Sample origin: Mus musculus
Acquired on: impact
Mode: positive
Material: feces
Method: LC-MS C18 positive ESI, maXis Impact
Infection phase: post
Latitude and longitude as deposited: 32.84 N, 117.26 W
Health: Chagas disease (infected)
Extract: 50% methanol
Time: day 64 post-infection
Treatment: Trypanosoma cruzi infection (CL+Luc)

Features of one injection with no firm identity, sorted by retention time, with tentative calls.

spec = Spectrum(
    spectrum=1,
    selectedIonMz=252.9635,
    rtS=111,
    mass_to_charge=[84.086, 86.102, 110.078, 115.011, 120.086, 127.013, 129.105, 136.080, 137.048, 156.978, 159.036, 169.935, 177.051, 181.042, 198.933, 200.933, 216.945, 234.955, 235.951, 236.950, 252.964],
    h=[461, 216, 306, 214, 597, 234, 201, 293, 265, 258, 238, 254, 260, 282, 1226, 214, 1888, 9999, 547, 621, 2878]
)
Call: Reads as inorganic or metal-containing ion.

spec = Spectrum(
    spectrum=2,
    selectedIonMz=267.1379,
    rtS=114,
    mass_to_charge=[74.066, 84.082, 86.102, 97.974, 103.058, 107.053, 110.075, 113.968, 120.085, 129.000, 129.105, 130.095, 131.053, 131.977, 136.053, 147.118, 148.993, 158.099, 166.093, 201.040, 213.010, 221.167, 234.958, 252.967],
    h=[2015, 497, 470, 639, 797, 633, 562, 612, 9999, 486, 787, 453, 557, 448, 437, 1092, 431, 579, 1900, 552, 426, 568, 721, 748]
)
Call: Best ion formula, uncertain: C13H19N2O4+. This scan alone may not settle the call. Much of the strong signal is not assigned to this ion.

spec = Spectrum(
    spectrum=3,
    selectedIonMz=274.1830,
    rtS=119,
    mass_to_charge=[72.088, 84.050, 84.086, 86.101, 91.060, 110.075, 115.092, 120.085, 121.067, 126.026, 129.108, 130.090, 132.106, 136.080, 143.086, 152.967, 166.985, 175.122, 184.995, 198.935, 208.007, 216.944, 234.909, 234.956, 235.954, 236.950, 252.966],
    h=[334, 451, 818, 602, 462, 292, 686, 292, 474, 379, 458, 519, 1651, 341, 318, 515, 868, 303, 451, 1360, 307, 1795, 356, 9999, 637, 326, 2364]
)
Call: Reads as inorganic or metal-containing ion. This scan alone may not settle the call.

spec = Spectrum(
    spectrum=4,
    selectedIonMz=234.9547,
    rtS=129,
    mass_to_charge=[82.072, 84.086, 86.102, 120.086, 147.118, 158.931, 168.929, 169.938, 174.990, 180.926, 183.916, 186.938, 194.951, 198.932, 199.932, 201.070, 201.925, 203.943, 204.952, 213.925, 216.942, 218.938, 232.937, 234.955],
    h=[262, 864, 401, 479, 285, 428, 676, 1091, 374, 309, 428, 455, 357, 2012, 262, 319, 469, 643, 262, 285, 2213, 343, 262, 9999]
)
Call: Reads as inorganic or metal-containing ion.

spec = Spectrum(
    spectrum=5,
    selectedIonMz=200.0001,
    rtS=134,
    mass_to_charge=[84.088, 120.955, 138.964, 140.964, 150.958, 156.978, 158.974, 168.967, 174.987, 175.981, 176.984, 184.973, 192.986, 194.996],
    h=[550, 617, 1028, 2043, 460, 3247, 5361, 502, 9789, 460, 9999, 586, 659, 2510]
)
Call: Reads as inorganic or metal-containing ion.

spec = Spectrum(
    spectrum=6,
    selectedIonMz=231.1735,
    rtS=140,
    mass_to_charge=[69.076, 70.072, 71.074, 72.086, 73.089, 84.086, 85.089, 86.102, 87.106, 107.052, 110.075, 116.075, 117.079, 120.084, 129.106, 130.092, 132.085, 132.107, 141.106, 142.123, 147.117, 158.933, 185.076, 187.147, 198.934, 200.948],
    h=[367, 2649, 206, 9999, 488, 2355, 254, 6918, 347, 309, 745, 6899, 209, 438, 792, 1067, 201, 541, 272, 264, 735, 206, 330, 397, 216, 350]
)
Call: Best ion formula, uncertain: C11H23N2O3+. This scan alone may not settle the call. Much of the strong signal is not assigned to this ion.

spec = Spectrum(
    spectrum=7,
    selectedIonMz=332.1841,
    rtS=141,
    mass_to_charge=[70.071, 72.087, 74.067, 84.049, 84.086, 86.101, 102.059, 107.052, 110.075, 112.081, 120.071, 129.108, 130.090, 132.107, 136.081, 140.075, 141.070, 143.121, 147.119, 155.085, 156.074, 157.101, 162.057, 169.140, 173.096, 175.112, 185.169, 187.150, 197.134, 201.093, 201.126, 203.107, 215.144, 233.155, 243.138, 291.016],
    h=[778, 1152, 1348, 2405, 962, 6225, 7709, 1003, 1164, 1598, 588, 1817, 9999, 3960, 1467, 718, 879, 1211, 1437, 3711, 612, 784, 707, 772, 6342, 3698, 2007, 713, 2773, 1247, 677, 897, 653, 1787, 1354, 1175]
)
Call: Ion C14H26N3O6+, likely [M+H]+ of C14H25N3O6; structure open. Much of the strong signal is not assigned to this ion.

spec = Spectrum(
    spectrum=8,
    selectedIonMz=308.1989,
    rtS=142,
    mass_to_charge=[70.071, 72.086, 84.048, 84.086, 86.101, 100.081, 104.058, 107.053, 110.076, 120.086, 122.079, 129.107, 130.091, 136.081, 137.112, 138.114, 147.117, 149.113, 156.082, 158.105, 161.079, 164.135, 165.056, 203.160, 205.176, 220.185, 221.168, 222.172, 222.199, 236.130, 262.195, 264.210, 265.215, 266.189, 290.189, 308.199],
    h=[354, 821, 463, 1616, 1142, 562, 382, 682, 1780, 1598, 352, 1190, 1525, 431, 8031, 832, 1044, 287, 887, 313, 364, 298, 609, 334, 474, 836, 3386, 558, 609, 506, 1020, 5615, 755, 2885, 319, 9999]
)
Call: Best ion formula, uncertain: C16H26N3O3+. This scan alone may not settle the call.

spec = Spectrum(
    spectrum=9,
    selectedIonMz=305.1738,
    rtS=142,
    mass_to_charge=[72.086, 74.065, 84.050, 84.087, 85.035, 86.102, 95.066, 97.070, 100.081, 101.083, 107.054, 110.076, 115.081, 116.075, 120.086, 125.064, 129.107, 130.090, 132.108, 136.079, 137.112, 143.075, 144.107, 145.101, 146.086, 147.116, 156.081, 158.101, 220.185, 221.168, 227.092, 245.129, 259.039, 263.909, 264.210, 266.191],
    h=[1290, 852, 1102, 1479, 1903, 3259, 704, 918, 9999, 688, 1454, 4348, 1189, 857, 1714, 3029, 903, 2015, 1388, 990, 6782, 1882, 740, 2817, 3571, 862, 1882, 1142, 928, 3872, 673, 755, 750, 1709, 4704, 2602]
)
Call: Best ion formula, uncertain: C13H25N2O6+. This scan alone may not settle the call. Much of the strong signal is not assigned to this ion.

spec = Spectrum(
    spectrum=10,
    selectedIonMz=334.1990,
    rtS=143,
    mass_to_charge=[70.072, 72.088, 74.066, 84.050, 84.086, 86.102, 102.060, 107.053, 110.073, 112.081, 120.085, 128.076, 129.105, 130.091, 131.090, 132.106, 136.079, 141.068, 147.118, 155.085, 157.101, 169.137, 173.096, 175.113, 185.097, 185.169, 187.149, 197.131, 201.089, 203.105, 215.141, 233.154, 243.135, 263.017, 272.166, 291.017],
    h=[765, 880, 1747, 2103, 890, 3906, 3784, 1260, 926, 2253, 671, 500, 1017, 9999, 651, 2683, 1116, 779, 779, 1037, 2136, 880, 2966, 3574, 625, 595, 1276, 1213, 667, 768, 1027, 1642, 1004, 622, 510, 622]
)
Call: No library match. No formula scored well. Losses from the precursor: C3H9NO2 to 243.135.

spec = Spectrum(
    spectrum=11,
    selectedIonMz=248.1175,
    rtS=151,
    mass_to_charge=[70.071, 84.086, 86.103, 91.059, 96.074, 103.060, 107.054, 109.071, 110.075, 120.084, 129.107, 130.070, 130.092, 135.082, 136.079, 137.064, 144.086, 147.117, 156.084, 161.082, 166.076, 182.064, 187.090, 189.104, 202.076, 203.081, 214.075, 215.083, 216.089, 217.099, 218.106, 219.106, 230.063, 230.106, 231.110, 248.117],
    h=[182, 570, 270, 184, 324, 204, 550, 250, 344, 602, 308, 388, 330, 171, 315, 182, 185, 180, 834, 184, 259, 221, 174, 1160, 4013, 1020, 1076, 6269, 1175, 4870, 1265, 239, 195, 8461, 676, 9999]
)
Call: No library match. No formula scored well. Losses from the precursor: H2O to 230.106, CH2O to 218.106, C2H6O to 202.076.

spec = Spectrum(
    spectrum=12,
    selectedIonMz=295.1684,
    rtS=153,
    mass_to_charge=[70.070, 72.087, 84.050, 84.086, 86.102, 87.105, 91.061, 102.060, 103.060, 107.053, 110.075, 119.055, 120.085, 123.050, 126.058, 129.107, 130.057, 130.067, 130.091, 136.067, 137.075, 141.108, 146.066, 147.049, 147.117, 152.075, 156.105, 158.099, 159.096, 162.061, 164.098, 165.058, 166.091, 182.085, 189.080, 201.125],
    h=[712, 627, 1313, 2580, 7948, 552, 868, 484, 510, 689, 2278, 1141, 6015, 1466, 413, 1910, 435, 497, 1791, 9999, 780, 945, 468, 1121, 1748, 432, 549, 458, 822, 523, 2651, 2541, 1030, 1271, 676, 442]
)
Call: Best ion formula, uncertain: C15H23N2O4+. This scan alone may not settle the call. Much of the strong signal is not assigned to this ion.

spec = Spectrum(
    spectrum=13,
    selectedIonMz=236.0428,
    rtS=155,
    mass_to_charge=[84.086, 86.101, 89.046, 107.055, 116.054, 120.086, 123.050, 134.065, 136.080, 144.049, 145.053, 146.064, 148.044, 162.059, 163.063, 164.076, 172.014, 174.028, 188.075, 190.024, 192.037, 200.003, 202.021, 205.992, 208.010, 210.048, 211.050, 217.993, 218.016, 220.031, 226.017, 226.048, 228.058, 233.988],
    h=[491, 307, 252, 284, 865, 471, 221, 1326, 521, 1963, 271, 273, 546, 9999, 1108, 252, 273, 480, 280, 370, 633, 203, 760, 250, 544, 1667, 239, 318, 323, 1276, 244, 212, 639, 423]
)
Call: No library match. Ranked ion formulas (unconfirmed): C8H14NO3S2+ 0.13.

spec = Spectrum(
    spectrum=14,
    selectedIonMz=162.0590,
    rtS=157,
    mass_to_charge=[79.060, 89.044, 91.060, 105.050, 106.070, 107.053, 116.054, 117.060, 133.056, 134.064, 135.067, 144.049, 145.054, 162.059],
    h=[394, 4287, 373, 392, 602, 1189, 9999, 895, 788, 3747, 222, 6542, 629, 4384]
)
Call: Best ion formula, uncertain: C6H12NO2S+. This scan alone may not settle the call.
Annotated peaks: 162.059 C6H12NO2S+ (precursor) | 144.049 C6H10NOS+ loss of H2O | 134.064 C5H12NOS+ loss of CO | 116.054 C5H10NS+ loss of CH2O2 | 107.053 C4H11OS+ loss of C2HNO | 106.070 C4H12NS+ loss of C2O2 | 89.044 C4H9S+ loss of C2H3NO2

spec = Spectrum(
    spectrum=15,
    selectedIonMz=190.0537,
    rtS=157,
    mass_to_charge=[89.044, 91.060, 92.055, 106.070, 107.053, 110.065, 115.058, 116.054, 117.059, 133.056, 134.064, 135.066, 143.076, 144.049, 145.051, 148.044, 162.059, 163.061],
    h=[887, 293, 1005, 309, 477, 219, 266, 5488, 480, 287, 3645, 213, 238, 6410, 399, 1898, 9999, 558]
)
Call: Reads as metal adduct ion.

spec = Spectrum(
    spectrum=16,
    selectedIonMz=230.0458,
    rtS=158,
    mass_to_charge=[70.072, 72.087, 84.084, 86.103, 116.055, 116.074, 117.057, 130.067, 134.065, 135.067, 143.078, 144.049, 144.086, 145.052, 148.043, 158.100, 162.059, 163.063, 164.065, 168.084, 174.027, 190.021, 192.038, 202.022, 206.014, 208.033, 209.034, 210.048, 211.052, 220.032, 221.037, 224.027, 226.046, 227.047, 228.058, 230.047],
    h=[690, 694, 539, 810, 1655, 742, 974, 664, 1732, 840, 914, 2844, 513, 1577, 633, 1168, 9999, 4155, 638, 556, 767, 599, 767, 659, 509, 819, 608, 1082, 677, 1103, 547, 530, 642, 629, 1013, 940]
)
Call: Ion C7H13NNaO4S+, likely [M+Na]+ of C7H13NO4S; structure open. Another ion of the same compound would help confirm this.
Annotated peaks: 230.047 C7H13NNaO4S+ (precursor) | 162.059 C6H12NO2S+ loss of CHNaO2 | 148.043 C5H10NO2S+ loss of C2H3NaO2 | 144.049 C6H10NOS+ loss of CH3NaO3 | 134.065 C5H12NOS+ loss of C2HNaO3 | 117.057 C5H9O3+
